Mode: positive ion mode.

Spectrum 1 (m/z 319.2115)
89.0602 [100%][C4H9O2+] 169.1225 [29%][C10H17O2+] 273.1492 [27%] 255.1371 [25%] 171.1169 [23%][C13H15+] 133.0860 [23%][C6H13O3+] 99.0445 [22%][C5H7O2+] 93.0703 [22%][C7H9+] 157.1016 [20%][C12H13+] 135.0808 [20%][C9H11O+] 119.0858 [20%][C9H11+] 213.1276 [19%] 95.0859 [19%][C7H11+] 145.1012 [19%][C11H13+] 185.1325 [19%][C14H17+] 107.0857 [18%][C8H11+] 81.0704 [18%][C6H9+] 159.1168 [18%][C12H15+] 143.0855 [17%][C11H11+] 123.0806 [17%][C8H11O+] 113.0601 [17%][C6H9O2+] 173.0960 [16%][C12H13O+] 105.0704 [16%][C8H9+] 255.1733 [16%] 301.1432 [16%] 227.1425 [16%] 109.1015 [16%][C8H13+] 241.1232 [16%] 199.1126 [15%] 69.0705 [14%][C5H9+] 55.0550 [14%][C4H7+] 301.1776 [14%] 189.0912 [13%] 67.0549 [13%][C5H7+] 215.1429 [13%][C15H19O+] 231.1382 [13%][C15H19O2+ loss of CH12O4]
What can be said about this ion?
Likely formula C16H30O6 ([M+H]+, ion C16H31O6+). Confidence 0.86. tR 333 s.

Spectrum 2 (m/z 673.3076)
541.2291 [100%][C21H42NaO12S+] 551.3037 [81%][C24H48NaO12+] 673.3065 [77%][precursor] 321.0974 [57%] 409.1495 [34%] 497.2032 [34%][C19H38NaO11S+] 365.1230 [34%][C18H21O8+] 419.2250 [30%][C18H36NaO9+] 453.1761 [29%][C17H34NaO10S+] 375.2010 [21%] 277.0714 [17%] 559.2358 [11%] 144.9930 [10%][C3H6NaO3S+] 437.2332 [10%] 261.1315 [9%] 427.1590 [8%] 655.2932 [8%] 199.0944 [7%][C8H16NaO4+] 339.1086 [7%] 305.1553 [7%] 349.1847 [7%] 533.2911 [6%] 243.1193 [6%] 331.1691 [6%][C23H23O2+] 507.2751 [5%] 217.1048 [5%] 337.8250 [5%] 358.0201 [5%] 287.1429 [5%][C21H19O+] 223.9409 [5%] 291.3494 [4%] 267.2530 [4%] 101.0446 [4%] 60.0800 [4%] 252.2334 [4%]
Annotation?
Likely formula C27H54O15S ([M+Na]+, ion C27H54NaO15S+). Another ion of the same compound would help confirm this. Confidence 0.83. tR 336 s.

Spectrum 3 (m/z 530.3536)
89.0602 [100%][C4H9O2+] 87.0446 [92%][C4H7O2+] 133.0859 [41%][C6H13O3+] 113.0599 [28%][C6H9O2+] 127.0753 [24%][C7H11O2+] 177.1125 [20%][C8H17O4+] 73.0292 [19%][C3H5O2+] 59.0499 [19%][C3H7O+] 129.0910 [14%][C7H13O2+] 74.0969 [13%] 131.0704 [11%][C6H11O3+] 303.1794 [10%] 263.1493 [9%][C12H23O6+] 103.0393 [8%][C4H7O3+] 303.3135 [6%] 69.0339 [6%][C4H5O+] 85.0652 [6%][C5H9O+] 83.0496 [5%][C5H7O+] 73.0653 [4%][C4H9O+] 117.0913 [4%][C6H13O2+] 321.1893 [4%] 117.0541 [4%] 123.0803 [4%] 303.3455 [4%] 175.0956 [4%] 141.0906 [4%] 67.0178 [4%] 101.0599 [4%] 444.4978 [3%] 130.9130 [3%] 66.9042 [3%]
Best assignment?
Likely formula C24H48O11 ([M+NH4]+, ion C24H52NO11+). Confidence 0.86. tR 336 s.

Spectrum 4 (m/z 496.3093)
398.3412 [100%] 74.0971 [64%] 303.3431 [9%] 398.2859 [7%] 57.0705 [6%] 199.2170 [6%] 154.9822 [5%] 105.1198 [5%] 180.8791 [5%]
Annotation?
The ion is C27H46NO5S+. A better scan would help confirm this. tR 341 s.

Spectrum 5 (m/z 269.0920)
180.0807 [100%][C13H10N+ loss of C2H3NO3] 224.0704 [27%][C14H10NO2+ loss of CH3NO] 223.1481 [6%] 145.1009 [5%] 223.1119 [5%] 107.0858 [5%] 209.1318 [5%] 227.1416 [4%] 185.0953 [4%] 83.0859 [3%] 195.1166 [3%] 181.1001 [3%] 241.1590 [3%] 143.0853 [3%] 119.0846 [3%]
Which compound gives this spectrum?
Likely formula C15H12N2O3 ([M+H]+, ion C15H13N2O3+). Confidence 0.75. tR 344 s.

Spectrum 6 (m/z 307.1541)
181.0497 [100%][C9H9O4+] 67.0185 [49%][C4H3O+] 205.0495 [47%][C11H9O4+] 69.0704 [31%][C5H9+] 223.0598 [24%][C11H11O5+ loss of C6H12] 243.1372 [23%] 159.1162 [22%][C12H15+] 257.0445 [22%] 307.1503 [21%] 187.0387 [21%] 229.0494 [20%] 211.0385 [19%] 261.1473 [19%] 93.0702 [17%][C7H9+] 201.1273 [17%][C14H17O+] 121.1010 [16%][C9H13+] 145.1007 [16%][C11H13+] 157.1011 [16%][C12H13+] 81.0702 [16%][C6H9+] 109.1013 [15%][C8H13+] 119.0854 [15%][C9H11+] 105.0698 [15%][C8H9+] 179.0691 [14%] 95.0856 [14%][C7H11+] 55.0549 [14%][C4H7+] 215.1421 [14%] 289.1453 [14%] 261.1836 [14%] 135.0805 [14%][C9H11O+] 69.0339 [13%][C4H5O+] 97.0650 [13%][C6H9O+] 173.1326 [13%][C13H17+] 173.0963 [13%][C12H13O+] 151.0757 [13%][C9H11O2+] 107.0857 [12%][C8H11+] 203.1050 [12%]
Annotation?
Likely formula C17H22O5 ([M+H]+, ion C17H23O5+). Confidence 0.85. tR 345 s.
Chance of each structure for C17H22O5 [M+H]+: Tenulin, CC1CC2OC(=O)C3(C)C2C(OC3(C)O)C2(C)C(=O)C=CC12: 0.40; Arnicolide A, CC(=O)OC1C2C(CC(C)C3C=CC(=O)C31C)OC(=O)C2C: 0.12; CC1CCC23C4C(=O)OC2(C1)OC1OC(=O)C4C1(C)C3(C)C: 0.06; something else: 0.42

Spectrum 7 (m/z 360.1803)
155.0855 [100%][C12H11+] 74.0969 [26%][C4H12N+] 342.1733 [11%] 360.1817 [11%][precursor] 314.1775 [9%] 157.1006 [7%][C12H13+] 107.0859 [7%][C8H11+] 119.0864 [7%][C9H11+] 258.1537 [5%] 109.1021 [5%][C8H13+] 298.2933 [5%] 81.0702 [5%][C6H9+]
Annotation?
Best ion formula, uncertain: C20H26NO5+. Confidence 0.82. tR 352 s.

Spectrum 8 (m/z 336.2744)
74.0971 [100%][C4H12N+] 57.0706 [14%][C4H9+] 55.0550 [7%][C4H7+] 303.3280 [5%] 75.9490 [5%]
Which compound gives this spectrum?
Best ion formula, uncertain: C17H38NO5+. Confidence 0.80. tR 363 s.

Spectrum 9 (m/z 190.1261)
190.1259 [100%][precursor] 134.0635 [40%][C5H12NOS+ loss of C4H8] 57.0706 [20%][C4H9+] 78.0014 [19%][CH4NOS+] 167.0553 [9%] 86.0967 [7%][C5H12N+] 169.0525 [5%] 169.0354 [4%] 148.0789 [4%][C6H14NOS+ loss of C3H6] 149.0451 [3%] 166.9828 [2%] 151.0418 [2%] 60.0383 [2%] 137.0852 [2%]
What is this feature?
Likely formula C9H19NOS ([M+H]+, ion C9H20NOS+). Confidence 0.88. tR 366 s.

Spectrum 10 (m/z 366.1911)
74.0970 [100%][C4H12N+] 57.0705 [12%][C4H9+] 331.1530 [5%] 101.0596 [5%][C5H9O2+] 285.1503 [5%] 113.0963 [4%][C7H13O+] 181.1036 [4%] 272.8789 [4%] 110.9069 [3%] 95.0858 [3%]
Identity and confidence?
Best ion formula, uncertain: C19H28NO6+. Confidence 0.87. tR 370 s.

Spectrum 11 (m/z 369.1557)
351.1452 [100%][C19H19N4O3+ loss of H2O] 219.0106 [19%] 74.0971 [14%][C4H12N+] 119.0856 [10%][C9H11+] 56.0502 [9%][C3H6N+] 123.0441 [8%][C7H7O2+] 323.1618 [7%] 101.0599 [7%][C5H9O2+] 159.1169 [7%][C12H15+] 95.0858 [7%][C7H11+] 69.0704 [6%][C5H9+] 107.0859 [6%][C8H11+] 295.1334 [6%] 135.0806 [6%][C9H11O+] 175.1114 [6%][C12H15O+] 105.0701 [6%][C8H9+] 147.1172 [6%][C11H15+] 137.0966 [6%][C9H13O+] 123.0805 [6%][C8H11O+] 291.1944 [6%] 145.1006 [6%][C11H13+] 82.0289 [5%][C4H4NO+] 125.0963 [5%][C8H13O+] 121.1015 [5%][C9H13+] 81.0705 [5%][C6H9+] 204.1132 [5%][C11H14N3O+] 173.0968 [5%][C12H13O+] 263.1052 [5%] 149.0957 [5%][C10H13O+] 109.1013 [5%][C8H13+] 232.1041 [5%] 88.9675 [4%] 93.9514 [4%]
Best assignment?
Best ion formula, uncertain: C19H21N4O4+. Confidence 0.63. tR 374 s.

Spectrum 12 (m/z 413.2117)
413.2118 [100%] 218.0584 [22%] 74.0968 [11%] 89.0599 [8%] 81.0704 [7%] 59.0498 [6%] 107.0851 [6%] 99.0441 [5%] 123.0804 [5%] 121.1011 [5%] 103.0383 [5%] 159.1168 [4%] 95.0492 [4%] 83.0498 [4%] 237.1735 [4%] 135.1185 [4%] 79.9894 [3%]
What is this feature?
By mass alone: 159.1168 C12H15+, 123.0804 C8H11O+, 121.1011 C9H13+, 99.0441 C5H7O2+, 95.0492 C6H7O+, 89.0599 C4H9O2+, 81.0704 C6H9+, 74.0968 C4H12N+. Commonly read as 89.0599 (polyethylene glycol unit), though other structures fit. tR 375 s.

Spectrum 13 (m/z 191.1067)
145.1013 [100%][C11H13+ loss of CH2O2] 191.1066 [87%][precursor] 105.0701 [40%][C8H9+ loss of C4H6O2] 91.0548 [32%][C7H7+] 167.9772 [32%] 173.0968 [32%][C12H13O+ loss of H2O] 117.0699 [28%][C9H9+ loss of C3H6O2] 79.0548 [24%][C6H7+] 93.0704 [23%][C7H9+ loss of C5H6O2] 135.0808 [22%][C9H11O+ loss of C3H4O] 107.0857 [22%][C8H11+ loss of C4H4O2] 119.0857 [21%][C9H11+ loss of C3H4O2] 131.0856 [19%][C10H11+ loss of C2H4O2] 149.0597 [19%][C9H9O2+ loss of C3H6] 139.9825 [19%] 69.0706 [18%][C5H9+] 135.0441 [16%][C8H7O2+ loss of C4H8] 173.1330 [16%] 116.9664 [14%] 121.1011 [14%][C9H13+ loss of C3H2O2] 133.1014 [14%][C10H13+ loss of C2H2O2] 149.0962 [13%][C10H13O+ loss of C2H2O] 121.0652 [13%][C8H9O+ loss of C4H6O] 163.1118 [12%][C11H15O+ loss of CO] 163.0757 [12%][C10H11O2+ loss of C2H4] 81.0706 [11%][C6H9+] 131.0492 [11%][C9H7O+ loss of C3H8O] 55.0550 [11%][C4H7+] 103.0542 [11%][C8H7+ loss of C4H8O2] 145.0650 [10%][C10H9O+ loss of C2H6O] 95.0858 [10%][C7H11+ loss of C5H4O2] 123.0443 [10%][C7H7O2+ loss of C5H8] 147.1172 [10%][C11H15+ loss of CO2] 173.0603 [9%] 149.1328 [9%] 67.0551 [9%][C5H7+]
Annotation?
Likely CCC=Cc1oc(O)c2c1CCC=C2 (C12H14O2, [M+H]+). Confidence 0.71. tR 379 s.
Chance of each structure for C12H14O2 [M+H]+: CCC=Cc1oc(O)c2c1CCC=C2: 0.71; something else: 0.29

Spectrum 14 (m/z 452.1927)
207.0918 [100%][C14H11N2+] 235.0977 [61%] 74.0969 [34%][C4H12N+] 180.0807 [32%][C13H10N+] 190.0656 [27%][C14H8N+] 206.0835 [13%][C14H10N2+•] 219.2372 [8%] 153.0694 [8%][C12H9+] 57.0705 [6%][C4H9+] 219.2130 [6%] 178.0776 [6%] 233.1235 [4%] 192.0693 [3%] 86.0262 [3%] 59.0500 [3%] 347.1721 [3%] 173.9285 [3%]
What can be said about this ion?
Likely formula C23H25N5O5 ([M+H]+, ion C23H26N5O5+). Class: Carboxylic acids and derivatives. Confidence 0.88. tR 380 s.
Chance of each structure for C23H25N5O5 [M+H]+: CC(C)C(C(=O)O)N(Cc1ccc(-c2ccccc2-c2nn[nH]n2)cc1)C(=O)CCC(=O)O (in silico): 0.12; something else: 0.88

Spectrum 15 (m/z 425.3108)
59.0498 [100%][C3H7O+] 117.0912 [13%][C6H13O2+] 74.0971 [11%] 57.0342 [8%][C3H5O+] 303.3204 [4%] 115.0754 [3%] 135.0803 [3%]
What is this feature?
[M+H]+ of C21H44O8; a weak lead is CC(O)COCC(C)OCC(C)OCC(C)OCC(C)OCC(C)OCC(C)O or something close to it. Class: Organooxygen compounds. Confidence 0.52. tR 382 s.
Chance of each structure for C21H44O8 [M+H]+: PPG (7), CC(O)COC(C)COC(C)COC(C)COC(C)COC(C)COC(C)CO: 0.30; CC(O)COCC(C)OCC(C)OCC(C)OCC(C)OCC(C)OCC(C)O: 0.04; something else: 0.66

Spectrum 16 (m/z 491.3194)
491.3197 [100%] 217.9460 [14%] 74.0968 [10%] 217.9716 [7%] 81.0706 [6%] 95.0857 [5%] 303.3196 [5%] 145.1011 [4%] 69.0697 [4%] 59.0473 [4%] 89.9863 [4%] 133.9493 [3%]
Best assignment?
The ion is C23H48NaO9+. Another ion of the same compound would help confirm this. tR 386 s.

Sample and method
Source given for the study: environmental samples
Instrument: Q Exactive HF
Preparation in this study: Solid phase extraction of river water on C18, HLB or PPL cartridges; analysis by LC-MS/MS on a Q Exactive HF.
Run details: material: river water dissolved organic matter; extract: HLB solid phase extraction
Study: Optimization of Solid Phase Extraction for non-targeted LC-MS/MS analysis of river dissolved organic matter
